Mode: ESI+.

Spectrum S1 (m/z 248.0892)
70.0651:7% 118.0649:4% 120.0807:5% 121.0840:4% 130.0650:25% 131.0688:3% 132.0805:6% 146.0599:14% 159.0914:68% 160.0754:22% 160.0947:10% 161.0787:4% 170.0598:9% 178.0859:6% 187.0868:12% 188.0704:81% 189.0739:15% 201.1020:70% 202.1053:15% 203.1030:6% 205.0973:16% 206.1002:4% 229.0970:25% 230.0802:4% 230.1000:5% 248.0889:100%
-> Tentative composition C11H15NNaO4+. A better scan would help confirm this. Eluted at 187 s.

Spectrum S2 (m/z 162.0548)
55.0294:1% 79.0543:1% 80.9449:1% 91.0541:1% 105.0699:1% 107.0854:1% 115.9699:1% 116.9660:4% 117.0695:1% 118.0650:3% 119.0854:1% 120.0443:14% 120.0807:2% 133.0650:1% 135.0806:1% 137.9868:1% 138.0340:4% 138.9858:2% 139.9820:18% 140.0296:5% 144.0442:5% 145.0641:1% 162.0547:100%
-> C9H8NO2+; most likely C9H7NO2 as [M+H]+. No structure assigned. Eluted at 187 s.

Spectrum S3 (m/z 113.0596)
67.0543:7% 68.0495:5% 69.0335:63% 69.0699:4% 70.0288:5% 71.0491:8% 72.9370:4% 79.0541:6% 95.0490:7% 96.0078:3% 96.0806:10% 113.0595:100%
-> Tentatively (Hydroxyethyl)methacrylate, C=C(C)C(=O)OCCO (C6H10O3, [M+H-H2O]+). Eluted at 188 s.
Candidates for C6H10O3 [M+H-H2O]+, with the chance of each: (Hydroxyethyl)methacrylate, C=C(C)C(=O)OCCO (0.66); something else (0.34)
Peak formulas, by exact mass: 67.0543 C5H7+; 69.0335 C4H5O+; 69.0699 C5H9+; 71.0491 C4H7O+; 95.0490 C6H7O+; 113.0595 precursor

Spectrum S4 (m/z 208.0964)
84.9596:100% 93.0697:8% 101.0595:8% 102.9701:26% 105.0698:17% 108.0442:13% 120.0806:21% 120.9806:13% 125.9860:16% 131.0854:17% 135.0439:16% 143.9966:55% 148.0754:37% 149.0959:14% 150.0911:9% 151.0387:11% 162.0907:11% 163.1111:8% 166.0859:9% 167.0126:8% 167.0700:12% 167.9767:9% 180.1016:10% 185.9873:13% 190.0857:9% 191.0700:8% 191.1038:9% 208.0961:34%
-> The ion is C11H14NO3+. Some main peaks are unassigned, so the spectrum may be mixed. Eluted at 189 s.

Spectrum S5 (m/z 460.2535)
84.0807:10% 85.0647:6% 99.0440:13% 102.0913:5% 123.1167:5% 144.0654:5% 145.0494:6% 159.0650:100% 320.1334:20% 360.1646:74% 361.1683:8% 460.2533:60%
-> C22H38NO9+; most likely C22H37NO9 as [M+H]+. No structure assigned. Eluted at 190 s.
Candidates for C22H37NO9 [M+H]+, with the chance of each: COC(=O)CCC(=O)OCCOC(=O)CCC(=O)OCCN1C(C)(C)CC(O)CC1(C)C (in silico) (0.18); something else (0.82)
Peak formulas, by exact mass: 84.0807 C5H10N+; 85.0647 C5H9O+; 99.0440 C5H7O2+; 102.0913 C5H12NO+; 123.1167 C9H15+; 144.0654 C6H10NO3+; 145.0494 C6H9O4+; 159.0650 C7H11O4+; 320.1334 C13H22NO8+; 360.1646 C16H26NO8+; 460.2533 precursor

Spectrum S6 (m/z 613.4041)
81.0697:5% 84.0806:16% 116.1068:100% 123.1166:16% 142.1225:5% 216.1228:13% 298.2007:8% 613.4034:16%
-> Tentative composition C32H57N2O9+. Eluted at 191 s.
Peak formulas, by exact mass: 81.0697 C6H9+; 84.0806 C5H10N+; 116.1068 C6H14NO+; 123.1166 C9H15+; 142.1225 C8H16NO+; 216.1228 C10H18NO4+; 298.2007 C16H28NO4+; 613.4034 precursor

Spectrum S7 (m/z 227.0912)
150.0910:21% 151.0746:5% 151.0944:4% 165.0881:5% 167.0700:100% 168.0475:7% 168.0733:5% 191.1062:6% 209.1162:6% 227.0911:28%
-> Tentative composition C11H15O5+. Eluted at 192 s.
Peak formulas, by exact mass: 151.0746 C9H11O2+; 167.0700 C9H11O3+; 227.0911 precursor

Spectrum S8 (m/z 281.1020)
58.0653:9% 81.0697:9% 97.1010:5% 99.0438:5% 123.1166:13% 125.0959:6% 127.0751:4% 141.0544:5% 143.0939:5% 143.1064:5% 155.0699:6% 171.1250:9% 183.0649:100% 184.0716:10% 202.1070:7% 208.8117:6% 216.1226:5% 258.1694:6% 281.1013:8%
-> C14H17O6+; most likely C14H16O6 as [M+H]+. No structure assigned. Eluted at 192 s.
Candidates for C14H16O6 [M+H]+, with the chance of each: COc1cc(C=O)cc(OC)c1OC(=O)CCC(C)=O (in silico) (0.12); something else (0.88)
Peak formulas, by exact mass: 81.0697 C6H9+; 97.1010 C7H13+; 99.0438 C5H7O2+; 125.0959 C8H13O+; 127.0751 C7H11O2+; 141.0544 C7H9O3+; 155.0699 C8H11O3+; 183.0649 C9H11O4+; 281.1013 precursor

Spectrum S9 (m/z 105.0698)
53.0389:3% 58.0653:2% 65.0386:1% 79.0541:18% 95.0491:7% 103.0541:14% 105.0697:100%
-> The ion is C8H9+. Eluted at 192 s.

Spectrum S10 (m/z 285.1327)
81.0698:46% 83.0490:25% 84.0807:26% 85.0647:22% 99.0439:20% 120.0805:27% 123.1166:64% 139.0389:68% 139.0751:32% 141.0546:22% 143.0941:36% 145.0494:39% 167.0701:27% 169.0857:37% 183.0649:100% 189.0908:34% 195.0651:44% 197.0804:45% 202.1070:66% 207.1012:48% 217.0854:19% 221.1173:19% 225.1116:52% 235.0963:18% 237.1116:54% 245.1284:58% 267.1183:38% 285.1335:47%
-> Mass differences fit C2H4O2 to 225.1116, CH2O2 + H2O to 221.1173, C6H10O4 to 139.0751. By mass alone: 169.0857 C9H13O3+, 167.0701 C9H11O3+, 145.0494 C6H9O4+, 141.0546 C7H9O3+, 139.0751 C8H11O2+, 139.0389 C7H7O3+, 123.1166 C9H15+, 120.0805 C8H10N+, 99.0439 C5H7O2+, 85.0647 C5H9O+, 84.0807 C5H10N+, 83.0490 C5H7O+, 81.0698 C6H9+. Often a marker: 120.0805 (phenylalanine immonium), 84.0807 (lysine or pipecolate immonium); isomers are possible. Eluted at 192 s.

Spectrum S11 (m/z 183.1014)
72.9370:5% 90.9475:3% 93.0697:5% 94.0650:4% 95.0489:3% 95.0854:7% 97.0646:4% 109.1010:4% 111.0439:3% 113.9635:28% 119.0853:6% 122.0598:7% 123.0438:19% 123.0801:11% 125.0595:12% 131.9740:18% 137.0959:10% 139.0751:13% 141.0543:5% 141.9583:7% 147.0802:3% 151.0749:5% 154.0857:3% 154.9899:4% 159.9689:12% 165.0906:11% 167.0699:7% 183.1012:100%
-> C10H15O3+; most likely C10H14O3 as [M+H]+. No structure assigned. Eluted at 193 s.
Peak formulas, by exact mass: 93.0697 C7H9+; 95.0489 C6H7O+; 95.0854 C7H11+; 97.0646 C6H9O+; 109.1010 C8H13+; 111.0439 C6H7O2+; 119.0853 C9H11+; 123.0438 C7H7O2+; 123.0801 C8H11O+; 125.0595 C7H9O2+; 137.0959 C9H13O+; 139.0751 C8H11O2+; 141.0543 C7H9O3+; 147.0802 C10H11O+; 151.0749 C9H11O2+; 165.0906 C10H13O2+; 167.0699 C9H11O3+; 183.1012 precursor

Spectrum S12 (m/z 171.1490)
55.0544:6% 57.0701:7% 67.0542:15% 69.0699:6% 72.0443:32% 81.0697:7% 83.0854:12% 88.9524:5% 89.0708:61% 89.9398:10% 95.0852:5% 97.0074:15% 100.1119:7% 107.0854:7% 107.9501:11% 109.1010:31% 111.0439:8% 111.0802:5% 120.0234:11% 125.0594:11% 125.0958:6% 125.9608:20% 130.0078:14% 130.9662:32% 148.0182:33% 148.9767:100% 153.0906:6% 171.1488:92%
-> The ion is C9H19N2O+. A better scan would help confirm this. Eluted at 193 s.

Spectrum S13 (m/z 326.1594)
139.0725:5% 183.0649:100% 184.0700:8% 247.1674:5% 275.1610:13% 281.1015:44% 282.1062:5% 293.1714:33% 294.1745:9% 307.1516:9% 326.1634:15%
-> C16H24NO6+; most likely C16H20O6 as [M+NH4]+. No structure assigned. A better scan would help confirm this. Eluted at 193 s.
Peak formulas, by exact mass: 183.0649 C9H11O4+; 281.1015 C14H17O6+

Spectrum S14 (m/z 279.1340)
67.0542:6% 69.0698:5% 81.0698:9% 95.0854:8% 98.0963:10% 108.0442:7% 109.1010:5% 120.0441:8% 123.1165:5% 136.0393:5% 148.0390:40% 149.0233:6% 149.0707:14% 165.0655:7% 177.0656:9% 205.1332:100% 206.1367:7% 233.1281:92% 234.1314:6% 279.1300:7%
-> Tentative composition C14H19N2O4+. Eluted at 194 s.
Peak formulas, by exact mass: 67.0542 C5H7+; 69.0698 C5H9+; 81.0698 C6H9+; 95.0854 C7H11+; 98.0963 C6H12N+; 108.0442 C6H6NO+; 109.1010 C8H13+; 120.0441 C7H6NO+; 123.1165 C9H15+; 136.0393 C7H6NO2+; 148.0390 C8H6NO2+; 149.0233 C8H5O3+; 149.0707 C8H9N2O+; 165.0655 C8H9N2O2+; 177.0656 C9H9N2O2+; 205.1332 C12H17N2O+; 233.1281 C13H17N2O2+

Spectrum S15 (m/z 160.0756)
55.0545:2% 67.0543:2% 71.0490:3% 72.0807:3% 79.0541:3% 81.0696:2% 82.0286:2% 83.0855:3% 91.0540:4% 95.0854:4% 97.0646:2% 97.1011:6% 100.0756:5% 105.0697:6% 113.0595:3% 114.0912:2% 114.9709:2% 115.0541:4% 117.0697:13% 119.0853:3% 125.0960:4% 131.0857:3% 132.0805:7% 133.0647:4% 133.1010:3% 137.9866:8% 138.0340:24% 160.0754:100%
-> Tentative composition C10H10NO+. Eluted at 194 s.

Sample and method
Sample origin: Alternaria
MS platform: Q Exactive
Sample metadata: time: 3 weeks; extract: ethyl acetate; method: C18 reverse phase, positive ESI, Q Exactive; material: fungal culture extract
Dataset: Chemical and Genetic Fungal Diversity
